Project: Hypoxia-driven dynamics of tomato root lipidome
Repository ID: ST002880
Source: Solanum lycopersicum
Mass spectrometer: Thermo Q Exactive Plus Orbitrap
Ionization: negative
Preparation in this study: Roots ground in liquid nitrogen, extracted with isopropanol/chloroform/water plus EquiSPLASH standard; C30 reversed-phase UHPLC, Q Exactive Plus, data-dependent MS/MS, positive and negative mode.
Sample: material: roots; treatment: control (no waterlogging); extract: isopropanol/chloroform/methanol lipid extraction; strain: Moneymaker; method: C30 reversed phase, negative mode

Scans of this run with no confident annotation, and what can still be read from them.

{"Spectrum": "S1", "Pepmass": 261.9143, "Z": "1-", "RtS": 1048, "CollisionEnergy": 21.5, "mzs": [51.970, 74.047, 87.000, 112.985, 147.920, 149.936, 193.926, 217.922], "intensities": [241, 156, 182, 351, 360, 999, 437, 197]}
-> Reads as inorganic or metal-containing ion. Estimated probability 0.80.

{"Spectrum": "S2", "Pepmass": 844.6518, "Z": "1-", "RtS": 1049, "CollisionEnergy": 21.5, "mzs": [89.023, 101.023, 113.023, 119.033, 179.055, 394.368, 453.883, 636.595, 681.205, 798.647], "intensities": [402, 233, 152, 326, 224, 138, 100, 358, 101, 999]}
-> Composition C47H90NO11-; not identified further.

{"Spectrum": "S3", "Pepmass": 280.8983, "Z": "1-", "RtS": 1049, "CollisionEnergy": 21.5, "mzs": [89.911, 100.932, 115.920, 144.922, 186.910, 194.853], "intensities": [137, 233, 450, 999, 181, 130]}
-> Reads as inorganic or metal-containing ion. Estimated probability 0.80.

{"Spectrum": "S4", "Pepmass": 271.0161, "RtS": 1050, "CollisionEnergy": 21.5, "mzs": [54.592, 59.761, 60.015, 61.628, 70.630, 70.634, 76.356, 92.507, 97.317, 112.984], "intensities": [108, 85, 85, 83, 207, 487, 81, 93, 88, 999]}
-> Reads as inorganic or metal-containing ion. A better scan would help confirm this. Estimated probability 0.78.

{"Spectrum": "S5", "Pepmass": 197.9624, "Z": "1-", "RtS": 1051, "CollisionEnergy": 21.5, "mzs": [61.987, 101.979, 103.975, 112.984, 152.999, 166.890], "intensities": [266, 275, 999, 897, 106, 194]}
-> Reads as inorganic or metal-containing ion. Estimated probability 0.80.

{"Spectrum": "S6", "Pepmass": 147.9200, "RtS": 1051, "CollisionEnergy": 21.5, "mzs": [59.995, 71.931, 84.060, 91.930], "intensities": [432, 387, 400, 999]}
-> Reads as inorganic or metal-containing ion. A better scan would help confirm this. Estimated probability 0.78.

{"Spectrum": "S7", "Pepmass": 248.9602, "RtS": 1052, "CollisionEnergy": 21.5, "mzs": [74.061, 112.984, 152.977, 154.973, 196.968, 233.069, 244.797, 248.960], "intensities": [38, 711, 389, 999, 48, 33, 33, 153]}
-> Reads as inorganic or metal-containing ion. Estimated probability 0.80.

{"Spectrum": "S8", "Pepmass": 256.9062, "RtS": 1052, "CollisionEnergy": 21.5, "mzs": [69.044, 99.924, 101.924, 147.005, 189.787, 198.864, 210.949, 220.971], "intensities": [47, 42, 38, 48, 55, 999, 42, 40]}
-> Reads as inorganic or metal-containing ion. A better scan would help confirm this. Estimated probability 0.78.

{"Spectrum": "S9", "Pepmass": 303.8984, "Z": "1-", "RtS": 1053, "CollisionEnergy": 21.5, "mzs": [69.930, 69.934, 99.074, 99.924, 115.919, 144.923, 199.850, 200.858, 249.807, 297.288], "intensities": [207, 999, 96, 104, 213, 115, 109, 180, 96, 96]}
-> Reads as inorganic or metal-containing ion. Estimated probability 0.80.

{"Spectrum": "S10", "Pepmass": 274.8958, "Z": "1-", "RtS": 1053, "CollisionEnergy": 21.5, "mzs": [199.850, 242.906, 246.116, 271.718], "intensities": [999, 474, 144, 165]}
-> Reads as inorganic or metal-containing ion. A better scan would help confirm this. Estimated probability 0.78.

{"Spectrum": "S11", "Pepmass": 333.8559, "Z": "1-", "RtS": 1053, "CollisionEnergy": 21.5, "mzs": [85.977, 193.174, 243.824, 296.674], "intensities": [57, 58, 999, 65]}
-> Reads as inorganic or metal-containing ion. Estimated probability 0.65.

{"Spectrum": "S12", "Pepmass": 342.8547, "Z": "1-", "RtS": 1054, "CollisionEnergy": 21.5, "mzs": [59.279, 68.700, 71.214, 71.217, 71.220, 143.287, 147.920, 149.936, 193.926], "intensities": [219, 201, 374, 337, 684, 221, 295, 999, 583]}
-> Reads as inorganic or metal-containing ion. A better scan would help confirm this. Estimated probability 0.78.

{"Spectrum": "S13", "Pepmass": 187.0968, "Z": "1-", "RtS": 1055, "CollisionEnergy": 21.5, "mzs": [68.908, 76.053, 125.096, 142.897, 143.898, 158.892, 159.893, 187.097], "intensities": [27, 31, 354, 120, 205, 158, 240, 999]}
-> Reads as inorganic or metal-containing ion. A better scan would help confirm this. Estimated probability 0.78.

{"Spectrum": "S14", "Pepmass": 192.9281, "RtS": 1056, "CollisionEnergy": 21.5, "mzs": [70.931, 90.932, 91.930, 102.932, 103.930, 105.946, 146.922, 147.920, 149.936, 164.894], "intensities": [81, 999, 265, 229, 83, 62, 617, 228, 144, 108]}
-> Reads as inorganic or metal-containing ion. Estimated probability 0.80.

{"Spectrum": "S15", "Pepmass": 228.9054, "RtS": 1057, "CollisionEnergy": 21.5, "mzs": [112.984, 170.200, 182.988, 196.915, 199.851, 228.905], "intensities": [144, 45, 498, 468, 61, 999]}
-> Reads as inorganic or metal-containing ion. Estimated probability 0.80. The spectrum may be mixed.

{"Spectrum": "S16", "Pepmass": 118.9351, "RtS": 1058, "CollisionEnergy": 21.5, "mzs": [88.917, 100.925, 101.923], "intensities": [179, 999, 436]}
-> Reads as inorganic or metal-containing ion. A better scan would help confirm this. Estimated probability 0.78. The spectrum may be mixed.

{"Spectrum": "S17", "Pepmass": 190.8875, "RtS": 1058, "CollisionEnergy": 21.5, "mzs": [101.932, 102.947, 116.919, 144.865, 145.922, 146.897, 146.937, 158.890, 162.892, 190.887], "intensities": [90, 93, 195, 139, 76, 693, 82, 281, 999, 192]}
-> Reads as inorganic or metal-containing ion. Estimated probability 0.80. The spectrum may be mixed.

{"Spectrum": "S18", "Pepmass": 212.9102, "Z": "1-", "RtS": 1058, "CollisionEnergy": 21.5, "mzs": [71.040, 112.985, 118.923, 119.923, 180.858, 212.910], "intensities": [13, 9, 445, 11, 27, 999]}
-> Reads as inorganic or metal-containing ion. Estimated probability 0.80.

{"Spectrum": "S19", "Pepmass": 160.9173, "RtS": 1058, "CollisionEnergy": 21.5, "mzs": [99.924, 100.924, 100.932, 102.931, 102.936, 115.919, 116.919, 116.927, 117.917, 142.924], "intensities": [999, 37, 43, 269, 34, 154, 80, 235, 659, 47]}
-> Reads as inorganic or metal-containing ion. Estimated probability 0.80. The spectrum may be mixed.

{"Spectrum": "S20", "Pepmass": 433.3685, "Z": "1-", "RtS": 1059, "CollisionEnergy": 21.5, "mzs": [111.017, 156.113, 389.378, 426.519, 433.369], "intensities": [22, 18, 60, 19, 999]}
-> Best ion formula, uncertain: C28H49O3-.

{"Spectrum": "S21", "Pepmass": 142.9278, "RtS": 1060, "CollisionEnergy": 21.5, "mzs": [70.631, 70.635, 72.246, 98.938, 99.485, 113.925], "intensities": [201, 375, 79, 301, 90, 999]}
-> Reads as inorganic or metal-containing ion. A better scan would help confirm this. Estimated probability 0.78.

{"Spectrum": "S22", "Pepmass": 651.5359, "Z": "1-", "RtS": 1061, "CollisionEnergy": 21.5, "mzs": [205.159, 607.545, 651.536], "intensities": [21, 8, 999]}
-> Ion C43H71O4-, likely [M-H]- of C43H72O4; structure open. Estimated probability 0.82.
Peak assignments: 651.536 C43H71O4- (precursor); 607.545 C42H71O2-; 205.159 C14H21O-

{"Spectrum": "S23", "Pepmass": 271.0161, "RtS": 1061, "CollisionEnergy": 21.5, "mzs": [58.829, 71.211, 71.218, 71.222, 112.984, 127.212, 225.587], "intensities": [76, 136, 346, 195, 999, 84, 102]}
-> Reads as inorganic or metal-containing ion. A better scan would help confirm this. Estimated probability 0.78.

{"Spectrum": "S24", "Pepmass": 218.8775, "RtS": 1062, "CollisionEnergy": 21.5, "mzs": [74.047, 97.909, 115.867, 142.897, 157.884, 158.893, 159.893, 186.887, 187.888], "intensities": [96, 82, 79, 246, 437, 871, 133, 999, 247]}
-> Reads as inorganic or metal-containing ion. Estimated probability 0.80.

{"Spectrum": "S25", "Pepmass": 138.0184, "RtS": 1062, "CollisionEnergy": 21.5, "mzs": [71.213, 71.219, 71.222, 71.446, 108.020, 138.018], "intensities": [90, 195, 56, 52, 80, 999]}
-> Reads as inorganic or metal-containing ion. A better scan would help confirm this. Estimated probability 0.78.

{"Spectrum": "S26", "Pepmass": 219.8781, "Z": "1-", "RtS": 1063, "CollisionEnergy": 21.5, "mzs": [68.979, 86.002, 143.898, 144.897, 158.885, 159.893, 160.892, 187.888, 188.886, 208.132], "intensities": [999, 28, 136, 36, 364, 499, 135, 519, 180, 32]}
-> Reads as inorganic or metal-containing ion. Estimated probability 0.80.

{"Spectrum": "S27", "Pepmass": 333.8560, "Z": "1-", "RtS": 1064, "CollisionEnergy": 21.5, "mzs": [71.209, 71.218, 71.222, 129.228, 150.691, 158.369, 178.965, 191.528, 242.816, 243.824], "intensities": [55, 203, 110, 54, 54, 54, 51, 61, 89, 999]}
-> Reads as inorganic or metal-containing ion. A better scan would help confirm this. Estimated probability 0.78.

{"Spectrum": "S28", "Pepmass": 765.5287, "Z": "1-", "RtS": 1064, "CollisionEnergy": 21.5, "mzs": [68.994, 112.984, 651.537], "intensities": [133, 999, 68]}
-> Best ion formula, uncertain: C45H72F3O6-. This ion alone may not settle the call.

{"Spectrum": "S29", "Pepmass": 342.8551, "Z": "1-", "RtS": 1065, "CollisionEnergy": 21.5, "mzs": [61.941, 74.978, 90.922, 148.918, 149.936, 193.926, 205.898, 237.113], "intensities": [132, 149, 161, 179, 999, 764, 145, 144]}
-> Reads as inorganic or metal-containing ion. Estimated probability 0.80.

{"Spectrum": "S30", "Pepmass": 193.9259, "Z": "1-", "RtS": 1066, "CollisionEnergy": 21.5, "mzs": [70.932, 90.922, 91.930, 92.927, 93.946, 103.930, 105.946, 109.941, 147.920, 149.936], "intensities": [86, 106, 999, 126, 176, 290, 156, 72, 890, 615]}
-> Reads as inorganic or metal-containing ion. Estimated probability 0.80.
